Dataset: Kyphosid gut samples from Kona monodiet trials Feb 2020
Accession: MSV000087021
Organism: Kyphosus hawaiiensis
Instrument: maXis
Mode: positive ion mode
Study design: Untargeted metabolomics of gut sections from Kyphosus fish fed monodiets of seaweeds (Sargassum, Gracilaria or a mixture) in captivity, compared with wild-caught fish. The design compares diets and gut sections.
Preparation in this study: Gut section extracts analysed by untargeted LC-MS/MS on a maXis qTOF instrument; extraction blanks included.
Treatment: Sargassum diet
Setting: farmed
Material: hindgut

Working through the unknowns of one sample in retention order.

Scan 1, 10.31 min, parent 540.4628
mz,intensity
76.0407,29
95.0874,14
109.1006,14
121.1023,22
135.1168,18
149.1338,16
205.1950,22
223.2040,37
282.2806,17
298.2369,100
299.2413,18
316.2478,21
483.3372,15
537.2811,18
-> Ion formula C32H62NO5+; adduct and structure open. A better scan would help confirm this.

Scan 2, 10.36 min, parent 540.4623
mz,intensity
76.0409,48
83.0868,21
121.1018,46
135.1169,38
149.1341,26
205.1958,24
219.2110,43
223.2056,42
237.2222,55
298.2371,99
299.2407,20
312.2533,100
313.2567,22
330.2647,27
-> [M+H]+ of C32H61NO5; a weak lead is CC(C)CCCCCCCCCCCC(=O)OC(CCCCCCCCCC(C)C)CC(=O)NCC(=O)O or something close to it. (p = 0.52).
Chance of each structure for C32H61NO5 [M+H]+: CC(C)CCCCCCCCCCCC(=O)OC(CCCCCCCCCC(C)C)CC(=O)NCC(=O)O 0.36; 2-(8-pentadecanoyloxypentadecanoylamino)acetic acid, CCCCCCCCCCCCCCC(=O)OC(CCCCCCC)CCCCCCC(=O)NCC(=O)O 0.06; CC(C)CCCCCCCCCCC(=O)OC(CCCCCCCCCCC(C)C)CC(=O)NCC(=O)O 0.04; not listed 0.54
Assigned peaks: m/z 121.1018 C9H13+; m/z 135.1169 C10H15+; m/z 205.1958 C15H25+; m/z 219.2110 C16H27+; m/z 223.2056 C15H27O+; m/z 237.2222 C16H29O+; m/z 312.2533 C18H34NO3+; m/z 330.2647 C18H36NO4+

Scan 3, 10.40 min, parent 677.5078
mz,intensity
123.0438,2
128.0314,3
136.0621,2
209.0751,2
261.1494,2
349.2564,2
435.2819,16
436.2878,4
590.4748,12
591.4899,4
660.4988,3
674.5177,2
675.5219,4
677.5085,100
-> Ion C37H70N2NaO7+, likely [M+Na]+ of C37H70N2O7; structure open.

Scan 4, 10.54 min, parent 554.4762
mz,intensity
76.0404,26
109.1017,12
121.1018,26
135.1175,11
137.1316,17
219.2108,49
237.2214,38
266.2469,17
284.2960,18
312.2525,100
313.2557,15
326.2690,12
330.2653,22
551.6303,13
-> Ion formula C33H64NO5+; adduct and structure open. (p = 1.00).
Assigned peaks: m/z 76.0404 C2H6NO2+; m/z 109.1017 C8H13+; m/z 121.1018 C9H13+; m/z 135.1175 C10H15+; m/z 219.2108 C16H27+; m/z 237.2214 C16H29O+; m/z 284.2960 C18H38NO+; m/z 326.2690 C19H36NO3+; m/z 330.2653 C18H36NO4+

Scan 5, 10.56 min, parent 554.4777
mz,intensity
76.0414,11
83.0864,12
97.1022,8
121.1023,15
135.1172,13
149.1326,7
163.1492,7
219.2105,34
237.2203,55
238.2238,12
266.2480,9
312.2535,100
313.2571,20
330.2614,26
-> [M+H]+ of C33H63NO5; a weak lead is CC(C)CCCCCCCCCCCC(=O)OC(CCCCCCCCCCC(C)C)CC(=O)NCC(=O)O or something close to it. Likely class: Carboxylic acids and derivatives. (p = 0.52).
Chance of each structure for C33H63NO5 [M+H]+: CC(C)CCCCCCCCCCCC(=O)OC(CCCCCCCCCCC(C)C)CC(=O)NCC(=O)O 0.11; Topostin B-553, CCCCCCCCCCCCCC(CC(=O)NCC(=O)O)OC(=O)CCCCCCCCCCCC(C)C 0.08; not listed 0.81
Assigned peaks: m/z 83.0864 C6H11+; m/z 97.1022 C7H13+; m/z 121.1023 C9H13+; m/z 135.1172 C10H15+; m/z 149.1326 C11H17+; m/z 163.1492 C12H19+; m/z 219.2105 C16H27+; m/z 266.2480 C17H32NO+; m/z 312.2535 C18H34NO3+

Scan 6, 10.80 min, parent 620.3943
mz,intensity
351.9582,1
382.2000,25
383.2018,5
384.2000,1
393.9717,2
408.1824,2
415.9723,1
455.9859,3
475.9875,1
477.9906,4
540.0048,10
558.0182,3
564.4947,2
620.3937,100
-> Tentative composition C38H54NO6+. This spectrum alone may not be enough to confirm it.

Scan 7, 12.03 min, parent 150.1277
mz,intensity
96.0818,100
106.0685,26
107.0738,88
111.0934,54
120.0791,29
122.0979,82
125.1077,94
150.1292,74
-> Tentative composition C10H16N+. This spectrum alone may not be enough to confirm it.

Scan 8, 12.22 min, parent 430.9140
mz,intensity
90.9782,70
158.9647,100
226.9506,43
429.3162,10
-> Likely salt cluster ion: C6H6O12Na7+. (p = 0.84)

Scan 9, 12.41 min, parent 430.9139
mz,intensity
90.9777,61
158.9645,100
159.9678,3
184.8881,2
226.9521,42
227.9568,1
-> Likely salt cluster ion: C6H6O12Na7+. (p = 0.84)

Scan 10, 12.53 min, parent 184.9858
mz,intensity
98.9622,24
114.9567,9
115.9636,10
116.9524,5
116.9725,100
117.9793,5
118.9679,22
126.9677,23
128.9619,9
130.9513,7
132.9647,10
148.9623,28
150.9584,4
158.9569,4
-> Likely inorganic or metal-containing ion. (p = 0.80)
